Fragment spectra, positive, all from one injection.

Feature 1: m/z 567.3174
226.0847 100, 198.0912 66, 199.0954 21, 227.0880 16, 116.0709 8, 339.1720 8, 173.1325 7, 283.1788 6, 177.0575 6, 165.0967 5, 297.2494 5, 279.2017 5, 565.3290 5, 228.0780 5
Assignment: Small ions: 173.1325 C13H17+, 116.0709 C5H10NO2+. It comes off at 5.8 min.

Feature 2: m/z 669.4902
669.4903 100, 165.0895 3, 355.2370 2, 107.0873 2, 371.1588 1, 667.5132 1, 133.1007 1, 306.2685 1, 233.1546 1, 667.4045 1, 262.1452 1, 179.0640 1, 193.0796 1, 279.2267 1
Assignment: Best ion formula, uncertain: C36H70NaO9+. Another ion of the same compound would help confirm this. It comes off at 6.2 min.

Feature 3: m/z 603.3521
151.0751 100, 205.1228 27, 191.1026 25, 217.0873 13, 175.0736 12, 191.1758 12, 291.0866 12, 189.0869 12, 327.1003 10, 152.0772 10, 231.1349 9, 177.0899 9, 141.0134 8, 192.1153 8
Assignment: Best ion formula, uncertain: C34H51O9+. This scan alone may not settle the call. Confidence 0.78. It comes off at 6.0 min.
Assigned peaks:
  327.1003 C22H15O3+
  291.0866 C15H15O6+
  205.1228 C13H17O2+
  177.0899 C11H13O2+
  151.0751 C9H11O2+

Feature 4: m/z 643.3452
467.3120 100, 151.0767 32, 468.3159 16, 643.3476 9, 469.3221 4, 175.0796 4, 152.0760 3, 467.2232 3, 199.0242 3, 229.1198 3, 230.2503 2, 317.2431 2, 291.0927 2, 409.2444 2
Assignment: Best ion formula, uncertain: C34H52NaO10+. This scan alone may not settle the call. Confidence 0.72. It comes off at 6.0 min.
Assigned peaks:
  643.3476 C34H52NaO10+ (precursor)
  467.3120 C28H44NaO4+

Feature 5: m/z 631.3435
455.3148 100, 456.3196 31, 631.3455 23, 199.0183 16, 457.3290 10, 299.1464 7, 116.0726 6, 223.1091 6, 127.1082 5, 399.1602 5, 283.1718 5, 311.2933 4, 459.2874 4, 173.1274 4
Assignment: Best ion formula, uncertain: C33H52NaO10+. Confidence 0.90. It comes off at 5.5 min.
Assigned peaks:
  631.3455 C33H52NaO10+ (precursor)
  455.3148 C29H43O4+
  399.1602 C17H28NaO9+
  311.2933 C20H39O2+
  299.1464 C13H24NaO6+
  223.1091 C14H16NaO+

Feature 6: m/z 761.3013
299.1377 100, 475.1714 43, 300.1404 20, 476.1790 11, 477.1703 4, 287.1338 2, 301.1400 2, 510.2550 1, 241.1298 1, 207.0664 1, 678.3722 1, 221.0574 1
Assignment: [M+H]+ of C39H44N4O12; a weak lead is Bilirubin glucuronide, C=CC1=C(C)C(=Cc2[nH]c(Cc3[nH]c(C=C4NC(=O)C(C)=C4C=C)c(C)c3CCC(=O)O)c(CCC(=O)OC3OC(C(=O)O)C(O)C(O)C3O)c2C)NC1=O or something close to it. Likely class: Tetrapyrroles and derivatives. Confidence 0.53. It comes off at 5.7 min.
Assigned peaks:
  476.1790 C26H26N3O6+
  475.1714 C23H27N2O9+
  299.1377 C17H19N2O3+
Ranked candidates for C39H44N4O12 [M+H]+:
  Bilirubin glucuronide, C=CC1=C(C)C(=Cc2[nH]c(Cc3[nH]c(C=C4NC(=O)C(C)=C4C=C)c(C)c3CCC(=O)O)c(CCC(=O)OC3OC(C(=O)O)C(O)C(O)C3O)c2C)NC1=O (23%)
  mono(glucosyluronic acid)bilirubin, C=CC1=C(C)C(=Cc2[nH]c(Cc3[nH]c(C=C4NC(=O)C(C)=C4C=C)c(C)c3CCC(=O)OC3OC(C(=O)O)C(O)C(O)C3O)c(CCC(=O)O)c2C)NC1=O (21%)
  C=CC1=C(C)C(=Cc2[nH]c(Cc3[nH]c(C=C4NC(=O)C(C)=C4C=C)c(C)c3CCC(=O)O)c(CCC(=O)OC3C(O)C(O)OC(C(=O)O)C3O)c2C)NC1=O (3%)
  C=CC1=C(C)C(=Cc2[nH]c(Cc3[nH]c(C=C4NC(=O)C(C)=C4C=C)c(C)c3CCC(=O)O)c(CCC(=O)OC3C(O)OC(C(=O)O)C(O)C3O)c2C)NC1=O (3%)
  none of these (50%)

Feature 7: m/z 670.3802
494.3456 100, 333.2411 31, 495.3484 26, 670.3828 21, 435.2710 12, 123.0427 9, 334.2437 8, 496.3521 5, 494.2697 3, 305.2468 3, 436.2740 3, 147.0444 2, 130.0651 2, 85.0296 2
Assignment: C34H56NO12+; most likely C34H55NO12 as [M+H]+. No structure assigned. Confidence 0.90. It comes off at 5.4 min.
Assigned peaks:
  670.3828 C34H56NO12+ (precursor)
  494.3456 C28H48NO6+
  333.2411 C21H33O3+
Ranked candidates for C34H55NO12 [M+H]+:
  C[N+](C)(C)CC(CC(=O)[O-])OC(=O)CCCCCCCCCCCCCCc1cc(O)cc(OC2OC(C(=O)O)C(O)C(O)C2O)c1 (in silico) (22%)
  none of these (78%)

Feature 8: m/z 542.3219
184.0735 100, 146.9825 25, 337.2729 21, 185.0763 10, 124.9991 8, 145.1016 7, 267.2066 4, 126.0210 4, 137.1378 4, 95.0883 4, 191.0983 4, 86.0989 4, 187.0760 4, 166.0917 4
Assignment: Best ion formula, uncertain: C26H50NNaO7P+. Likely class: Glycerophospholipids. Confidence 0.87. It comes off at 6.4 min.
Assigned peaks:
  337.2729 C21H37O3+
  145.1016 C11H13+

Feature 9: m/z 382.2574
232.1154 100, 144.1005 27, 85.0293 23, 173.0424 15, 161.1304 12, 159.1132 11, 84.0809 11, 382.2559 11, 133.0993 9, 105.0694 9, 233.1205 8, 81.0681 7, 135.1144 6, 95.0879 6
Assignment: Ion formula C21H36NO5+; adduct and structure open. This scan alone may not settle the call. Much of the strong signal is not assigned to this ion. It comes off at 5.5 min.

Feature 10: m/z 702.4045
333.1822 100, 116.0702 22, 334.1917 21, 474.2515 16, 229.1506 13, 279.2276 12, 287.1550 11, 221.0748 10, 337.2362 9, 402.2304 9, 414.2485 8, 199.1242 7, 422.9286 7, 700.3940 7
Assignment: Small ions: 116.0702 C5H10NO2+. It comes off at 5.8 min.

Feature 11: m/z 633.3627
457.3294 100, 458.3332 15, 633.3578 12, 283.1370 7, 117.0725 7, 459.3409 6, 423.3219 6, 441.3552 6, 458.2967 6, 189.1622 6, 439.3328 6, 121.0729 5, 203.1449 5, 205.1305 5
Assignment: Best ion formula, uncertain: C33H54NaO10+. This scan alone may not settle the call. Confidence 0.88. It comes off at 6.3 min.
Assigned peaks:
  633.3578 C33H54NaO10+ (precursor)
  423.3219 C27H44NaO2+
  283.1370 C11H23O8+

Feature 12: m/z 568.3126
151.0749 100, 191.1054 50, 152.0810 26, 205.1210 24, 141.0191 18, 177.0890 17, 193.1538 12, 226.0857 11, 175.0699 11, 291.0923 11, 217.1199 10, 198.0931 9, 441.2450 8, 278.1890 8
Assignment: Best ion formula, uncertain: C29H46NO10+. This scan alone may not settle the call. Confidence 0.72. It comes off at 5.7 min.
Assigned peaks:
  278.1890 C20H24N+
  226.0857 C14H12NO2+
  205.1210 C13H17O2+
  191.1054 C12H15O2+
  151.0749 C9H11O2+

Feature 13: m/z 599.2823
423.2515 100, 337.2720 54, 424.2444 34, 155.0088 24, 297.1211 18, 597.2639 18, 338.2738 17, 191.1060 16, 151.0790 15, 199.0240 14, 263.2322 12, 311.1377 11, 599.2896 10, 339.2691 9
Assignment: Best ion formula, uncertain: C31H44NaO10+. This scan alone may not settle the call. Confidence 0.85. It comes off at 6.0 min.
Assigned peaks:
  424.2444 C23H36O7+•
  199.0240 C8H7O6+
  191.1060 C12H15O2+

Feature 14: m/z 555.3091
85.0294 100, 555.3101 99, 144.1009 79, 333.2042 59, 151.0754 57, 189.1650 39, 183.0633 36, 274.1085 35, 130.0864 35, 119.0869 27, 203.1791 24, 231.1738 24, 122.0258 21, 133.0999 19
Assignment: Small ions: 151.0754 C9H11O2+, 130.0864 C6H12NO2+. It comes off at 5.8 min.

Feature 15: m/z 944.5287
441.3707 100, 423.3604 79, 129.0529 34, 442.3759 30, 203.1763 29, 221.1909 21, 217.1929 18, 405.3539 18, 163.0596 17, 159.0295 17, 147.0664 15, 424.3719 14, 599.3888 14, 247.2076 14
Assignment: Small ions: 147.0664 C7H7N4+. It comes off at 5.4 min.

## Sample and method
Source: Mus musculus
Instrument: maXis
Preparation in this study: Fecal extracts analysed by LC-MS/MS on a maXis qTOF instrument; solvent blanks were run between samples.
Method: maXis qTOF, LC-MS/MS
Time: week 2, t=0
Treatment: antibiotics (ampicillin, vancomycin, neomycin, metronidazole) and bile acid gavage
Material: feces
Data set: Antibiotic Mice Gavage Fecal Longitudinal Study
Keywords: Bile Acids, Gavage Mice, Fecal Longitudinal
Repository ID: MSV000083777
